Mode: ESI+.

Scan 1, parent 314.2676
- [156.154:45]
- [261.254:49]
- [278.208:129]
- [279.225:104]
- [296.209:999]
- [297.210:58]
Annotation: Ion formula probably C18H36NO3+. Much of the strong signal is not assigned to this ion. It comes off at 9.0 min.

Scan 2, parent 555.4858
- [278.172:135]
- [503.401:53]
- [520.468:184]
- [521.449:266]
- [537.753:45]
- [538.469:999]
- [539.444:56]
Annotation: Ion formula probably C36H63N2O2+. Much of the strong signal is not assigned to this ion. It comes off at 10.3 min.

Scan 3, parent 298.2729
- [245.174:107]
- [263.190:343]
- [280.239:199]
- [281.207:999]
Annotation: Ion formula probably C18H36NO2+. This scan alone may not settle the call. Much of the strong signal is not assigned to this ion. It comes off at 10.0 min.

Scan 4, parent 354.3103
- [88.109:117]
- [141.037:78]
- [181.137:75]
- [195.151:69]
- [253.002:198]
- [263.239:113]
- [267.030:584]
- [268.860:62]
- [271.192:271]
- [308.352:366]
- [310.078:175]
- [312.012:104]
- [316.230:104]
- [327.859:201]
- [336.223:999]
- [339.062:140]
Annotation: Likely siloxane background ion. This scan alone may not settle the call. It comes off at 8.9 min.

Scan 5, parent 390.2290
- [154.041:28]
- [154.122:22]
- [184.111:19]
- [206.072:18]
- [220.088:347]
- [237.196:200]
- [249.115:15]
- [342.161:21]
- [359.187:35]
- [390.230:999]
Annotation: Candidate ion formulas, none certain: C22H33ClN3O+ (score 0.30, explains 94%). Precursor loses CH5N to 359.187. Low-mass fragments fit 154.122 C9H16NO+. It comes off at 9.8 min.

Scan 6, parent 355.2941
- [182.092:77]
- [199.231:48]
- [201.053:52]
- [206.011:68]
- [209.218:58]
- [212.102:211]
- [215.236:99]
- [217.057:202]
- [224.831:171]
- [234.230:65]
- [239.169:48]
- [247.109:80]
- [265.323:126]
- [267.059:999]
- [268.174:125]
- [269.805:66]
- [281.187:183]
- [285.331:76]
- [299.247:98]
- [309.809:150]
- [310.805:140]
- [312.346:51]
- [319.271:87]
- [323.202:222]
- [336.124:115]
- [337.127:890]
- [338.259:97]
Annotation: Ion formula probably C20H39N2O3+. This scan alone may not settle the call. Much of the strong signal is not assigned to this ion. It comes off at 8.3 min.

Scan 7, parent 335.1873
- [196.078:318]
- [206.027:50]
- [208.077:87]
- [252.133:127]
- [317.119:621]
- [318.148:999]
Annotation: Ion formula C19H28ClN2O+; adduct and structure open. This scan alone may not settle the call. It comes off at 9.6 min.

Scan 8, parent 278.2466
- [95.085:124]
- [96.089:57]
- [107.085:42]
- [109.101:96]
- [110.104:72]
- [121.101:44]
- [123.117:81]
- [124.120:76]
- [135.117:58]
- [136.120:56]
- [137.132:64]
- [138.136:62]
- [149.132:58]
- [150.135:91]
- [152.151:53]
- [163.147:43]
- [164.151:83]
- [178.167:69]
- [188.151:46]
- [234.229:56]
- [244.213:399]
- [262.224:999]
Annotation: Ion formula C18H32NO+; adduct and structure open. This scan alone may not settle the call. Much of the strong signal is not assigned to this ion. It comes off at 10.3 min.

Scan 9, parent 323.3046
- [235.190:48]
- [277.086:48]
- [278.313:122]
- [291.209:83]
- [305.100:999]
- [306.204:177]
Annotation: Ion formula probably C20H39N2O+. Another ion of the same compound would help confirm this. Much of the strong signal is not assigned to this ion. It comes off at 9.5 min.

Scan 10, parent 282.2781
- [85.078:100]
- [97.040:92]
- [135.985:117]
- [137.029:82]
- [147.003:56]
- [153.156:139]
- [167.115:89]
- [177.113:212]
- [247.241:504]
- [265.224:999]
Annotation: Ion formula probably C18H36NO+. This scan alone may not settle the call. Much of the strong signal is not assigned to this ion. It comes off at 8.6 min.

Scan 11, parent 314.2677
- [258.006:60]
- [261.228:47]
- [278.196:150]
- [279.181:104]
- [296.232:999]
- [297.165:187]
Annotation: Ion formula probably C18H36NO3+. This scan alone may not settle the call. It comes off at 10.0 min.

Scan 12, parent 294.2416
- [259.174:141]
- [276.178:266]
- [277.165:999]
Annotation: Ion formula C18H32NO2+; adduct and structure open. This scan alone may not settle the call. Much of the strong signal is not assigned to this ion. It comes off at 9.9 min.

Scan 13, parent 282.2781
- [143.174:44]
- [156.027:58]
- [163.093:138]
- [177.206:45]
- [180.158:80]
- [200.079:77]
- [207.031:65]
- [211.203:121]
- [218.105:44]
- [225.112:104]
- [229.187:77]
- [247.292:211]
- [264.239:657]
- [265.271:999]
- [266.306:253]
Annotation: Ion formula probably C18H36NO+. Much of the strong signal is not assigned to this ion. It comes off at 9.7 min.

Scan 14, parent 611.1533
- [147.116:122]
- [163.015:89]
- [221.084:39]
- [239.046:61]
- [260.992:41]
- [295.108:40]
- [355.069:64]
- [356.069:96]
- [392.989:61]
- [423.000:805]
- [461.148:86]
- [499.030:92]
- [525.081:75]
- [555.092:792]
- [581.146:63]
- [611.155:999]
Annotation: Precursor loses C4H8 to 555.092. Low-mass fragments fit 147.116 C11H15+. It comes off at 8.2 min.

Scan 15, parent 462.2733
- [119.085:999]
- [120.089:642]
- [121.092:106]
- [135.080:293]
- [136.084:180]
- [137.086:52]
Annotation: Candidate ion formulas, none certain: C28H36N3O3+ (score 0.67, explains 68%). The first would be C28H35N3O3 as [M+H]+. Low-mass fragments fit 135.080 C9H11O+, 119.085 C9H11+. It comes off at 8.4 min.

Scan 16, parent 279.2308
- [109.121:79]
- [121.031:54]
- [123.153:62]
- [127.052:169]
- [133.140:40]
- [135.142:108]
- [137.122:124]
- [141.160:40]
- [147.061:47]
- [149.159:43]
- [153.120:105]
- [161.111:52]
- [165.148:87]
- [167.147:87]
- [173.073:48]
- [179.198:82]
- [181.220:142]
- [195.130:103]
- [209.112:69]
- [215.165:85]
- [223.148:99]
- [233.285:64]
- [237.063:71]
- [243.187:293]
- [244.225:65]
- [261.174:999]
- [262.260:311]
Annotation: Ion formula C18H31O2+; adduct and structure open. This scan alone may not settle the call. Much of the strong signal is not assigned to this ion. It comes off at 8.2 min.

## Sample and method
Source: Mus musculus
Instrument: LTQ Orbitrap Velos
Preparation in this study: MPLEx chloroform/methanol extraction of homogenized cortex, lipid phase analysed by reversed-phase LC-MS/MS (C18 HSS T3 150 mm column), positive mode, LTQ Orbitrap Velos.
Material: brain cortex
Time: 6 days
Treatment: West Nile virus E218A mutant
Method: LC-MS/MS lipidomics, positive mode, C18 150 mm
Extract: MPLEx chloroform/methanol, lipid phase
Strain: C57BL/6J
Data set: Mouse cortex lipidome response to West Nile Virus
